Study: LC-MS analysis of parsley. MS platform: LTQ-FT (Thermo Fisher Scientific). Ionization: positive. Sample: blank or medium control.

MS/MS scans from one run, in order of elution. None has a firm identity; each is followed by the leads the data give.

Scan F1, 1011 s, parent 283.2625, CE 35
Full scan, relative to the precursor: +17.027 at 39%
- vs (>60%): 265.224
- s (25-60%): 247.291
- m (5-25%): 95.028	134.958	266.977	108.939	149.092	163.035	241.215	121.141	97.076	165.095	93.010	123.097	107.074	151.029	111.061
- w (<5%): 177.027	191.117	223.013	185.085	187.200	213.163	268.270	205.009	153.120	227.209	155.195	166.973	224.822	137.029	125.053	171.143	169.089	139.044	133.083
Ion formula probably C18H35O2+. Much of the strong signal is not assigned to this ion.

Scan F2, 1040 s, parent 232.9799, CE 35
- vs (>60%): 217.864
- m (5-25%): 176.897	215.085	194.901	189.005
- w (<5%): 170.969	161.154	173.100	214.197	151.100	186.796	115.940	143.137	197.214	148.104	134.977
Reads as inorganic or metal-containing ion. A better scan would help confirm this. (p = 0.78)

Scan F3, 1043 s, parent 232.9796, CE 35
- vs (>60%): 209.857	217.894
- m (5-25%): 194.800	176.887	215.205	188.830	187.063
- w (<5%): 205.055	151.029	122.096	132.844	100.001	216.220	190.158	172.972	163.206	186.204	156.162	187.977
Reads as inorganic or metal-containing ion. (p = 0.65)

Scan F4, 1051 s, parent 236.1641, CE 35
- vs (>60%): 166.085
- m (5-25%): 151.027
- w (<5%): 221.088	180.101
Ion formula probably C14H22NO2+.

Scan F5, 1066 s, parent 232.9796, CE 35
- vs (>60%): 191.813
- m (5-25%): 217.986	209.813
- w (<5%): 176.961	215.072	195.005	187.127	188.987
Reads as inorganic or metal-containing ion. (p = 0.80)

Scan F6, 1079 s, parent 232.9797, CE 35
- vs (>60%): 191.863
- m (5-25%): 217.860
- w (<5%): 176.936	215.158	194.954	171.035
Reads as inorganic or metal-containing ion. (p = 0.65)

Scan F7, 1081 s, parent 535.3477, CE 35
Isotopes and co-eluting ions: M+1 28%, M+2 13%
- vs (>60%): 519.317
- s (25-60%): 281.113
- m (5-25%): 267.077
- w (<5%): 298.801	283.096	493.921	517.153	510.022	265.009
Ranked ion formulas (unconfirmed): C28H47N4O6+ (76% of fragment height).

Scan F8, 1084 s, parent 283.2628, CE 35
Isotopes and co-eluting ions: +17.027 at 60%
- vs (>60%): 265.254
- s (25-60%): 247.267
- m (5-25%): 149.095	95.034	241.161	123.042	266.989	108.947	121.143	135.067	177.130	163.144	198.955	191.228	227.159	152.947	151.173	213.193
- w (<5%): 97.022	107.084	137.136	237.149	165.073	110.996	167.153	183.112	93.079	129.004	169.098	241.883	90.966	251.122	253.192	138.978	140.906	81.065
Composition C18H35O2+; not identified further. Much of the strong signal is not assigned to this ion.

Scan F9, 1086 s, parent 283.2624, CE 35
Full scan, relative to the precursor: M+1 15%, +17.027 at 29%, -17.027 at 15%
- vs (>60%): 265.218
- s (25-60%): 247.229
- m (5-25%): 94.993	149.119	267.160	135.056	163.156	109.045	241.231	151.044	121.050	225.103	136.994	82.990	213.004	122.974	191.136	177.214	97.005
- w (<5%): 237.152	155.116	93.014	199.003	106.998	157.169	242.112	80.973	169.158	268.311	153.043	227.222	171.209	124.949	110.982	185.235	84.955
Composition C18H35O2+; not identified further. A better scan would help confirm this. Much of the strong signal is not assigned to this ion.

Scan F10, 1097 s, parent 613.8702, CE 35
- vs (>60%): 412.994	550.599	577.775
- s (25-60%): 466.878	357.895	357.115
Reads as inorganic or metal-containing ion. (p = 0.65) The spectrum may be mixed.

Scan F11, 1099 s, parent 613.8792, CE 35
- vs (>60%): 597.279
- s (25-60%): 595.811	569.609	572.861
Reads as inorganic or metal-containing ion. (p = 0.65) The spectrum may be mixed.

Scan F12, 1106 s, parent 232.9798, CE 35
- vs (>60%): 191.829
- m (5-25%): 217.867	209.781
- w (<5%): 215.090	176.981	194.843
Reads as inorganic or metal-containing ion. A better scan would help confirm this. (p = 0.78)

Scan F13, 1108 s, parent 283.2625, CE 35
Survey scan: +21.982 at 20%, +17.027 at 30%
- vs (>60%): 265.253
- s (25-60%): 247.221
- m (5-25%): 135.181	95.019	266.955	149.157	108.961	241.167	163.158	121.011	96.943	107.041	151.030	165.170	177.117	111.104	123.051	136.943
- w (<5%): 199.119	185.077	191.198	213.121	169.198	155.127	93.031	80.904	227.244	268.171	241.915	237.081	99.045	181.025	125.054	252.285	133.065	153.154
C18H35O2+; most likely C18H34O2 as [M+H]+. No structure assigned. Much of the strong signal is not assigned to this ion.

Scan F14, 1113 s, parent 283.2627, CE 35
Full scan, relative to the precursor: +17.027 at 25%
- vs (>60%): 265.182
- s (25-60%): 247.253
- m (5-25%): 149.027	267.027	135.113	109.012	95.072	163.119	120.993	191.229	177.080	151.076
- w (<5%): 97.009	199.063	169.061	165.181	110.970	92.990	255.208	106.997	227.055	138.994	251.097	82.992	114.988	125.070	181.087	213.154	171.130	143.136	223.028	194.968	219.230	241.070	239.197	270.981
Ion formula probably C18H35O2+. A better scan would help confirm this. Much of the strong signal is not assigned to this ion.

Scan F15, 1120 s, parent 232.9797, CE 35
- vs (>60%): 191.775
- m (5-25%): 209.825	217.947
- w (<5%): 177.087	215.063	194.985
Reads as inorganic or metal-containing ion. A better scan would help confirm this. (p = 0.78)

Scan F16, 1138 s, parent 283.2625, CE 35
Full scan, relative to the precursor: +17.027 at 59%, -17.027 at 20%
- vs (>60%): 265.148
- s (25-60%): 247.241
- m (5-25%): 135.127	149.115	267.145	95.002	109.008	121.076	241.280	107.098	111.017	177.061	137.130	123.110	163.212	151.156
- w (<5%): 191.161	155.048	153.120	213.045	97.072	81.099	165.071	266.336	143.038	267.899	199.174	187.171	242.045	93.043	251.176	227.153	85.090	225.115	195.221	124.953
Ion formula probably C18H35O2+. Much of the strong signal is not assigned to this ion.
